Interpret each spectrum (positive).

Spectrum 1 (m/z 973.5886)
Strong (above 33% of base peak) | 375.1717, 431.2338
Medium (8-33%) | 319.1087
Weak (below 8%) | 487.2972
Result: Ion formula probably C58H87O8P2+. Confidence 0.83. RT = 13.4 min.
Chance of each structure for C29H43O4P [2M+H]+: CC(C)(C)c1cc2c(c(C(C)(C)C)c1)OP(=O)(O)Oc1c(cc(C(C)(C)C)cc1C(C)(C)C)C2 (30%); none of these (70%)
Peak assignments: 319.1087 = C17H20O4P+; 375.1717 = C21H28O4P+; 487.2972 = C29H44O4P+

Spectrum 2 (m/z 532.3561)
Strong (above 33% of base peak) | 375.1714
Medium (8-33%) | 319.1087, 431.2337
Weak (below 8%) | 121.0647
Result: Candidate ion formulas, none certain: C31H51NO4P+ (score 0.15, explains 94%). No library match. RT = 13.0 min

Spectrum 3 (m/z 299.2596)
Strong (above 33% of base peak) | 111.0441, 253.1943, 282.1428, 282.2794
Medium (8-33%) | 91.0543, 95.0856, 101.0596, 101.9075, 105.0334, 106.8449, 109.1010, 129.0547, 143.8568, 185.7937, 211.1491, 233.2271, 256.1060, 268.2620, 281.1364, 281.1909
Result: Fragments with one fitting formula: 129.0547 C6H9O3+, 109.1010 C8H13+, 101.0596 C5H9O2+, 95.0856 C7H11+, 91.0543 C7H7+. Commonly read as 91.0543 (benzyl or tropylium), though other structures fit. Formula: undetermined. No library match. RT = 14.5 min

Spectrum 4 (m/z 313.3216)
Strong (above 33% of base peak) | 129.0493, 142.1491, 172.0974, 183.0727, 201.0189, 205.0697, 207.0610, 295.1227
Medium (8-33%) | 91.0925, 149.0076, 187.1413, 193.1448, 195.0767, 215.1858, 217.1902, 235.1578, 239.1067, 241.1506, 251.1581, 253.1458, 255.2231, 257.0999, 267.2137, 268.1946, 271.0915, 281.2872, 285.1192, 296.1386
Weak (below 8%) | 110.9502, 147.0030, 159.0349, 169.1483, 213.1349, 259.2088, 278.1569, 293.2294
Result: Composition C19H41N2O+; not identified further. This scan alone may not settle the call. Some main peaks are unassigned, so the spectrum may be mixed. RT = 12.6 min

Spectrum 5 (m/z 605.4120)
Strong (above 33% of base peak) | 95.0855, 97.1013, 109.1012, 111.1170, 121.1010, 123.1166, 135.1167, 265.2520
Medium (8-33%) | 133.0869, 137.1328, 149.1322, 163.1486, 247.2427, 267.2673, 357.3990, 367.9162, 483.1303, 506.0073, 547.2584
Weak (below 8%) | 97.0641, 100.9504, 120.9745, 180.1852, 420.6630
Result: Fragments with one fitting formula: 163.1486 C12H19+, 149.1322 C11H17+, 137.1328 C10H17+, 135.1167 C10H15+, 123.1166 C9H15+, 121.1010 C9H13+, 111.1170 C8H15+, 109.1012 C8H13+, 97.1013 C7H13+, 95.0855 C7H11+. Candidate ion formulas, none certain: C40H58ClO2+ (score 0.13, explains 79%). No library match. RT = 14.6 min

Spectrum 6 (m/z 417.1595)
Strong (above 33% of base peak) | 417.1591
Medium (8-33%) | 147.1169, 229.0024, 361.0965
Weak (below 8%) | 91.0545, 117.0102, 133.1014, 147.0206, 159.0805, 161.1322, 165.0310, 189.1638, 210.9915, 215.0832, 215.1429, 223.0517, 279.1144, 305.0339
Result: Tentatively CC(C)(C)c1ccc(OP2OCC3(COP(O)OC3)CO2)c(C(C)(C)C)c1 or a related isomer (C19H30O6P2, [M+H]+). Confidence 0.51. RT = 14.0 min.
Chance of each structure for C19H30O6P2 [M+H]+: CC(C)(C)c1ccc(OP2OCC3(COP(O)OC3)CO2)c(C(C)(C)C)c1 (35%); none of these (65%)
Peak assignments: 91.0545 = C7H7+; 133.1014 = C10H13+; 147.0206 = C5H8O3P+; 147.1169 = C11H15+; 159.0805 = C11H11O+; 161.1322 = C12H17+; 189.1638 = C14H21+; 210.9915 = C5H9O5P2+; 215.0832 = C10H16O3P+; 215.1429 = C15H19O+; 223.0517 = C11H12O3P+ (loss of C8H19O3P); 229.0024 = C5H11O6P2+ (loss of C14H20); 279.1144 = C15H20O3P+ (loss of C4H11O3P); 305.0339 = C11H15O6P2+ (loss of C8H16); 361.0965 = C15H23O6P2+ (loss of C4H8); 417.1591 = C19H31O6P2+ (precursor)

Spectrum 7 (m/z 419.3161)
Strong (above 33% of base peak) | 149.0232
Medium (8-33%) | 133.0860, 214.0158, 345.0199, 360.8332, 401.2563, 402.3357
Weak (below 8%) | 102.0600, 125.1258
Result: Ion formula probably C26H43O4+. Confidence 0.81. RT = 15.6 min.
Chance of each structure for C26H42O4 [M+H]+: Octyl decyl phthalate, CCCCCCCCCCOC(=O)c1ccccc1C(=O)OCCCCCCCC (9%); Diisononyl phthalate, CC(C)CCCCCCOC(=O)c1ccccc1C(=O)OCCCCCCC(C)C (4%); none of these (87%)
Peak assignments: 149.0232 = C8H5O3+

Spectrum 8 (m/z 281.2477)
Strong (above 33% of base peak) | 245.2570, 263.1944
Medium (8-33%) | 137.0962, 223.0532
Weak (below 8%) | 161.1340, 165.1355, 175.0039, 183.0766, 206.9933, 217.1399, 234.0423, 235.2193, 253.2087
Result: Composition C18H33O2+; not identified further. This scan alone may not settle the call. Some main peaks are unassigned, so the spectrum may be mixed. RT = 14.1 min

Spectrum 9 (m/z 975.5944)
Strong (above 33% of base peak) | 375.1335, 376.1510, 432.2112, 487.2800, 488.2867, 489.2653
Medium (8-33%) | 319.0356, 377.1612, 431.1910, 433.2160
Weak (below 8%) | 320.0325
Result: Ion formula probably C58H87O8P2+. What was isolated is the M+2 isotope of that ion. Confidence 0.68. RT = 13.5 min

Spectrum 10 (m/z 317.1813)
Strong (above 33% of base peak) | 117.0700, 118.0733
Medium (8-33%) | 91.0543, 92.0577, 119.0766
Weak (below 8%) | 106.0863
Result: Fragments with one fitting formula: 117.0700 C9H9+, 91.0543 C7H7+. Formula: undetermined. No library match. RT = 15.5 min

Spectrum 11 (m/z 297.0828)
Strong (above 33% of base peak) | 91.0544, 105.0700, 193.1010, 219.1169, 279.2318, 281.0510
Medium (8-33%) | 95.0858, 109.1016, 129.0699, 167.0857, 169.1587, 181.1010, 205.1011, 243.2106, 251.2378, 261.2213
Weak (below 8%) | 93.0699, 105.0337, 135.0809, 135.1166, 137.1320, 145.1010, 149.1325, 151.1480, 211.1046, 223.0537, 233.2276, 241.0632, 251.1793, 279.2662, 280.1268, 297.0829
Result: Fragments with one fitting formula: 145.1010 C11H13+, 129.0699 C10H9+, 105.0700 C8H9+, 95.0858 C7H11+, 93.0699 C7H9+, 91.0544 C7H7+. Commonly read as 91.0544 (benzyl or tropylium), though other structures fit. Formula: undetermined. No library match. RT = 14.8 min

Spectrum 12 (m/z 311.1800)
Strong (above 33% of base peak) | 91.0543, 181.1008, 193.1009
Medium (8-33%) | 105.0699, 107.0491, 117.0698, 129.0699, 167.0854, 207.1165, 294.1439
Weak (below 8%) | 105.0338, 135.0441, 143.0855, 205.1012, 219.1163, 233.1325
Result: Ion formula probably C24H23+. Confidence 0.50. RT = 14.6 min.
Peak assignments: 91.0543 = C7H7+; 105.0699 = C8H9+; 117.0698 = C9H9+ (loss of C15H14); 129.0699 = C10H9+ (loss of C14H14); 143.0855 = C11H11+ (loss of C13H12); 167.0854 = C13H11+ (loss of C11H12); 181.1008 = C14H13+ (loss of C10H10); 193.1009 = C15H13+ (loss of C9H10); 205.1012 = C16H13+ (loss of C8H10); 207.1165 = C16H15+ (loss of C8H8); 219.1163 = C17H15+ (loss of C7H8); 233.1325 = C18H17+ (loss of C6H6)

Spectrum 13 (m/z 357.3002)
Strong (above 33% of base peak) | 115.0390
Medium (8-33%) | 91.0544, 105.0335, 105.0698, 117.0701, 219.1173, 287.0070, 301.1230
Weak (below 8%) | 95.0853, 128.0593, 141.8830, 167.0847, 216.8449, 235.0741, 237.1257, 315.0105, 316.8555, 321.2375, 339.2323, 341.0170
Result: Ion formula probably C21H41O4+. Likely class: Fatty Acyls. This scan alone may not settle the call. Confidence 0.72. RT = 14.9 min.
Peak assignments: 91.0544 = C7H7+; 95.0853 = C7H11+; 105.0335 = C7H5O+; 105.0698 = C8H9+; 115.0390 = C5H7O3+; 117.0701 = C9H9+

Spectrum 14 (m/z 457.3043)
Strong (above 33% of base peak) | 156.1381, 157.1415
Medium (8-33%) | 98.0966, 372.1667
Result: Fragments with one fitting formula: 156.1381 C9H18NO+, 98.0966 C6H12N+. Formula: undetermined. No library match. RT = 12.7 min

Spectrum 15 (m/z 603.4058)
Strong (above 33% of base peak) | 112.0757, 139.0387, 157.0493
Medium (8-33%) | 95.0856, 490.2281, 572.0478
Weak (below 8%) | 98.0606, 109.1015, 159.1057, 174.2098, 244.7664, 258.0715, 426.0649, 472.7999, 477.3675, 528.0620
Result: Fragments with one fitting formula: 112.0757 C6H10NO+, 109.1015 C8H13+, 98.0606 C5H8NO+, 95.0856 C7H11+. Formula: undetermined. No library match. RT = 15.0 min

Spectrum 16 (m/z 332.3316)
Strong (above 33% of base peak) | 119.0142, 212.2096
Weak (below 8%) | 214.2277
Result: Ion formula probably C23H42N+. RT = 14.6 min

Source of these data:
Sample origin: Homo sapiens
MS platform: LTQ Orbitrap Velos
Study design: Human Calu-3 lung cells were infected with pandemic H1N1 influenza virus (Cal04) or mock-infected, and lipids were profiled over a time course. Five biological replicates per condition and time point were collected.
Treatment: mock infection
Time: 7 h
Material: cultured lung cells, lipid extract
Method: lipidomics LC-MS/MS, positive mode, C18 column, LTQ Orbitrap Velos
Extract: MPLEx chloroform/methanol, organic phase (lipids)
Strain: Calu-3
Title: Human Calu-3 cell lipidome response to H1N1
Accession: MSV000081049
